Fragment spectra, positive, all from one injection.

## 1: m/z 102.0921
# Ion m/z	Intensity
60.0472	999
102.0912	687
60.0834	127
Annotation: Ion formula probably C5H12NO+. RT = 1.3 min

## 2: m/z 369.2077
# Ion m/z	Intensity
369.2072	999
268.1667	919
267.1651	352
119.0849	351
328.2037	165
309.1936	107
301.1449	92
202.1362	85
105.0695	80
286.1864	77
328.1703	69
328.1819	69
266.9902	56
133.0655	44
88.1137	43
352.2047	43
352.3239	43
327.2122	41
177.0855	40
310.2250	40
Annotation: Ion formula probably C23H29O4+. This scan alone may not settle the call. Estimated probability 0.79. RT = 1.5 min.
Peaks: 105.0695 C8H9+ | 119.0849 C9H11+ | 133.0655 C9H9O+ | 301.1449 C18H21O4+ (loss of C5H8) | 369.2072 C23H29O4+ precursor

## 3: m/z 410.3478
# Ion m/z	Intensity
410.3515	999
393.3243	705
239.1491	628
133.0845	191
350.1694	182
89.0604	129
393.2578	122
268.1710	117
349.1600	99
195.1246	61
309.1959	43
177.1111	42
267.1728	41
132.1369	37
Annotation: C21H48NO6+; most likely C21H44O6 as [M+NH4]+. No structure assigned. Class: Organooxygen compounds. This scan alone may not settle the call. Estimated probability 0.92. RT = 1.4 min.
Chance of each structure for C21H44O6 [M+NH4]+: 2-[2-[2-[2-(2-undecoxyethoxy)ethoxy]ethoxy]ethoxy]ethanol, CCCCCCCCCCCOCCOCCOCCOCCOCCO (42%) | CCCCCCCC(C)CCOCCOCCOCCOCCOCCO (3%) | CC(C)CCCCCCCCOCCOCCOCCOCCOCCO (3%) | something else (52%)
Peaks: 239.1491 C10H23O6+ (loss of C11H25N) | 393.3243 C21H45O6+ (loss of NH3) | 410.3515 C21H48NO6+ precursor

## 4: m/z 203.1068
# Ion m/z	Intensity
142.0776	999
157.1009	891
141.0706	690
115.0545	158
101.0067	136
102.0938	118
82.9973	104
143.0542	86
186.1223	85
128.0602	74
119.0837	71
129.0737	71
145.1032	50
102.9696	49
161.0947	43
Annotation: Composition C13H15O2+; not identified further. This scan alone may not settle the call. Estimated probability 0.97. RT = 1.5 min.
Peaks: 115.0545 C9H7+ (loss of C4H8O2) | 141.0706 C11H9+ (loss of C2H6O2) | 157.1009 C12H13+ (loss of CH2O2) | 161.0947 C11H13O+ (loss of C2H2O)

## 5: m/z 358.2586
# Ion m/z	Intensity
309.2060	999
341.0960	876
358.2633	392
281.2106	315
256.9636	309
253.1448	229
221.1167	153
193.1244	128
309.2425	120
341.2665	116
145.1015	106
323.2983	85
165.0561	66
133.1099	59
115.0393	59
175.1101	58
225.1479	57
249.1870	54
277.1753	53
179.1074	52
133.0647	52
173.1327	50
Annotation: Ion formula probably C19H36NO5+. RT = 1.4 min

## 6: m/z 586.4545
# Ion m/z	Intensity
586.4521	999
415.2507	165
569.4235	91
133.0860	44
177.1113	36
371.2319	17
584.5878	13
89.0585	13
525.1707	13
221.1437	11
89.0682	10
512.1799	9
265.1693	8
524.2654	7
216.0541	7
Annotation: Tentatively CCCCCCCCCCCOCCOCCOCCOCCOCCOCCOCCOCCOCCO or a related isomer (C29H60O10, [M+NH4]+). Class: Organooxygen compounds. Estimated probability 0.50. RT = 1.3 min.
Chance of each structure for C29H60O10 [M+NH4]+: CCCCCCCCCCCOCCOCCOCCOCCOCCOCCOCCOCCOCCO (24%) | CCCCCCCCCC(C)OCCOCCOCCOCCOCCOCCOCCOCCOCCO (in silico) (5%) | something else (71%)
Peaks: 89.0585 C4H9O2+ | 133.0860 C6H13O3+ | 177.1113 C8H17O4+ | 415.2507 C18H39O10+ (loss of C11H25N) | 569.4235 C29H61O10+ (loss of NH3) | 586.4521 C29H64NO10+ precursor

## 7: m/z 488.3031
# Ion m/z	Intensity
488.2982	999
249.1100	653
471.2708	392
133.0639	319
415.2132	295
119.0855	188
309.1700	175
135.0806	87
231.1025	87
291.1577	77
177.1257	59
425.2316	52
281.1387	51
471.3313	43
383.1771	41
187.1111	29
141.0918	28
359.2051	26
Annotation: Ion formula probably C28H42NO6+. Estimated probability 0.89. RT = 1.3 min.
Peaks: 119.0855 C9H11+ | 133.0639 C9H9O+ | 135.0806 C9H11O+ | 141.0918 C8H13O2+ | 187.1111 C13H15O+ | 231.1025 C14H15O3+ | 281.1387 C15H21O5+ | 291.1577 C17H23O4+ (loss of C11H19NO2) | 309.1700 C17H25O5+ (loss of C11H17NO) | 415.2132 C24H31O6+ (loss of C4H11N) | 425.2316 C26H33O5+ (loss of C2H9NO) | 471.2708 C28H39O6+ (loss of NH3) | 488.2982 C28H42NO6+ precursor

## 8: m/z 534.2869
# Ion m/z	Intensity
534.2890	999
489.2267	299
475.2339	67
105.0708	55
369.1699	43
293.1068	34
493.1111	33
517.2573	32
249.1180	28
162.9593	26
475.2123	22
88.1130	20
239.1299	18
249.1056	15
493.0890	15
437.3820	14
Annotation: Losses from the precursor: C2H7N to 489.2267. Low-mass fragments fit 105.0708 C8H9+, 88.1130 C5H14N+. RT = 1.5 min

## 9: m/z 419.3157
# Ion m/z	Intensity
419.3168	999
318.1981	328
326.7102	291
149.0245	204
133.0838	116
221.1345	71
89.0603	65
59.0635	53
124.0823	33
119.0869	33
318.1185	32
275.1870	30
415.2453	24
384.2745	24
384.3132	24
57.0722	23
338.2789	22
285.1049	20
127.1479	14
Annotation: Ion formula probably C26H43O4+. This scan alone may not settle the call. RT = 1.4 min

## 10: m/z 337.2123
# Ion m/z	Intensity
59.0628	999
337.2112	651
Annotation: Ion formula probably C18H34KO3+. This ion alone may not settle the call. Some main peaks are unassigned, so the spectrum may be mixed. RT = 1.5 min

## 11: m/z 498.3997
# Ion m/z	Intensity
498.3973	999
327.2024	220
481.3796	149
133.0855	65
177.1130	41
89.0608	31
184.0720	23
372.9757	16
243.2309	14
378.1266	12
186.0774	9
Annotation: C25H56NO8+; most likely C25H52O8 as [M+NH4]+. No structure assigned. Class: Organooxygen compounds. Estimated probability 0.96. RT = 1.4 min.
Chance of each structure for C25H52O8 [M+NH4]+: CCCCCCCCCCCOCCOCCOCCOCCOCCOCCOCCO (30%) | CCCCCCCCCC(C)OCCOCCOCCOCCOCCOCCOCCO (in silico) (6%) | something else (64%)
Peaks: 89.0608 C4H9O2+ | 133.0855 C6H13O3+ | 177.1130 C8H17O4+ | 186.0774 C8H12NO4+ | 243.2309 C15H31O2+ | 327.2024 C14H31O8+ (loss of C11H25N) | 498.3973 C25H56NO8+ precursor

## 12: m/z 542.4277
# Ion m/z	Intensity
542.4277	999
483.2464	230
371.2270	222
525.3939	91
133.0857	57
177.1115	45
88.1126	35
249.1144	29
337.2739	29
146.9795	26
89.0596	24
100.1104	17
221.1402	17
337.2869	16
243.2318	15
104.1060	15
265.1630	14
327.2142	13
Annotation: Composition C27H60NO9+; not identified further. RT = 1.3 min

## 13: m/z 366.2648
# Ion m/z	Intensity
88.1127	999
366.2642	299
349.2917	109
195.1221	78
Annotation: Ion formula probably C21H36NO4+. Estimated probability 0.85. RT = 1.4 min.
Peaks: 88.1127 C5H14N+ | 366.2642 C21H36NO4+ precursor

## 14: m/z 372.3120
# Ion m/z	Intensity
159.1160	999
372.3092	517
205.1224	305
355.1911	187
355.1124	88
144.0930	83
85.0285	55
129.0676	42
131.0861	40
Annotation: Ranked ion formulas (unconfirmed): C21H42NO4+, score 0.51. Under C21H42NO4+: fragments: 159.1160 C12H15+, 131.0861 C10H11+, 85.0285 C4H5O2+. RT = 1.5 min

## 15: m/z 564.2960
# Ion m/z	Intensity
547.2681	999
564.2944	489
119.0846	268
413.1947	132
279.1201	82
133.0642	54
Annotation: Ion formula probably C33H42NO7+. Estimated probability 0.57. RT = 1.5 min.
Peaks: 119.0846 C9H11+ | 133.0642 C9H9O+ | 413.1947 C24H29O6+ (loss of C9H13NO) | 547.2681 C33H39O7+ (loss of NH3) | 564.2944 C33H42NO7+ precursor

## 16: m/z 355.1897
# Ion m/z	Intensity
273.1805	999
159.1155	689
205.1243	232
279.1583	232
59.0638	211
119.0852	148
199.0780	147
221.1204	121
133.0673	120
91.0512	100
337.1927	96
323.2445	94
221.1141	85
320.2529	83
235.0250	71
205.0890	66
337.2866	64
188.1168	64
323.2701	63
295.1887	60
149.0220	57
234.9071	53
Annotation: Ion formula probably C22H27O4+. This ion alone may not settle the call. RT = 1.5 min

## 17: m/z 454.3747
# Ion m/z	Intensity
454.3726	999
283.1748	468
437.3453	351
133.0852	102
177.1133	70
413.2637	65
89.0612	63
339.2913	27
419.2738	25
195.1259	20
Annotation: Tentatively CCCCCCCCCCCOCCOCCOCCOCCOCCOCCO or a related isomer (C23H48O7, [M+NH4]+). Class: Organooxygen compounds. Estimated probability 0.51. RT = 1.4 min.
Chance of each structure for C23H48O7 [M+NH4]+: CCCCCCCCCCCOCCOCCOCCOCCOCCOCCO (39%) | CCCCCCCCCC(C)OCCOCCOCCOCCOCCOCCO (in silico) (3%) | something else (58%)
Peaks: 133.0852 C6H13O3+ | 177.1133 C8H17O4+ | 283.1748 C12H27O7+ (loss of C11H25N) | 339.2913 C21H39O3+ (loss of C2H13NO4) | 437.3453 C23H49O7+ (loss of NH3) | 454.3726 C23H52NO7+ precursor

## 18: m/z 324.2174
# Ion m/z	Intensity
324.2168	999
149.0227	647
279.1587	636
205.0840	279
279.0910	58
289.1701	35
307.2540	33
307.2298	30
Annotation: C18H30NO4+; most likely C18H26O4 as [M+NH4]+. No structure assigned. Class: Benzene and substituted derivatives. This scan alone may not settle the call. Estimated probability 0.76. RT = 1.5 min.
Chance of each structure for C18H26O4 [M+NH4]+: 1-O-butyl 4-O-hexyl benzene-1,4-dicarboxylate, CCCCCCOC(=O)c1ccc(C(=O)OCCCC)cc1 (9%) | 1-O-butyl 2-O-hexyl benzene-1,2-dicarboxylate, CCCCCCOC(=O)c1ccccc1C(=O)OCCCC (5%) | 1-O-butyl 3-O-hexyl benzene-1,3-dicarboxylate, CCCCCCOC(=O)c1cccc(C(=O)OCCCC)c1 (3%) | something else (83%)
Peaks: 149.0227 C8H5O3+ (loss of C10H25NO) | 279.1587 C16H23O4+ (loss of C2H7N) | 324.2168 C18H30NO4+ precursor

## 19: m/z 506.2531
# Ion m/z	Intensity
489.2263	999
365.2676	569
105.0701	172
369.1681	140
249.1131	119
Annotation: Ion formula probably C30H36NO6+. Estimated probability 0.57. RT = 1.5 min.
Peaks: 105.0701 C8H9+ | 249.1131 C14H17O4+ | 369.1681 C22H25O5+ (loss of C8H11NO) | 489.2263 C30H33O6+ (loss of NH3)

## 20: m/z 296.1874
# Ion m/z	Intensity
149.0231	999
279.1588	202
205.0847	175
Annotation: Tentatively Dibutyl phthalate, CCCCOC(=O)c1ccccc1C(=O)OCCCC or a related isomer (C16H22O4, [M+NH4]+). Class: Benzene and substituted derivatives. Estimated probability 0.53. RT = 1.5 min.
Chance of each structure for C16H22O4 [M+NH4]+: Dibutyl phthalate, CCCCOC(=O)c1ccccc1C(=O)OCCCC (53%) | Diisobutyl phthalate, CC(C)COC(=O)c1ccccc1C(=O)OCC(C)C (3%) | something else (44%)
Peaks: 149.0231 C8H5O3+ (loss of C8H21NO) | 279.1588 C16H23O4+ (loss of NH3)

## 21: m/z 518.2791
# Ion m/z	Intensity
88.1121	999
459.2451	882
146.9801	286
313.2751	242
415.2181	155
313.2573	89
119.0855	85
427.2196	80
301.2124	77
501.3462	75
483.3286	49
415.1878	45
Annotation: Low-mass fragments fit 119.0855 C9H11+, 88.1121 C5H14N+. RT = 1.4 min

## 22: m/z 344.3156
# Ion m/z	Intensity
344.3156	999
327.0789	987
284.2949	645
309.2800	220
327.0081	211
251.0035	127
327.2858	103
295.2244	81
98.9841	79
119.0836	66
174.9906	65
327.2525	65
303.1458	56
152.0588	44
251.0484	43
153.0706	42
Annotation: C20H42NO3+; most likely C20H41NO3 as [M+H]+. No structure assigned. RT = 1.5 min

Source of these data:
Source: Mus musculus
Material: sciatic nerve
Time: 24 weeks of age
Treatment: control diet
Strain: C57BL/6
Study: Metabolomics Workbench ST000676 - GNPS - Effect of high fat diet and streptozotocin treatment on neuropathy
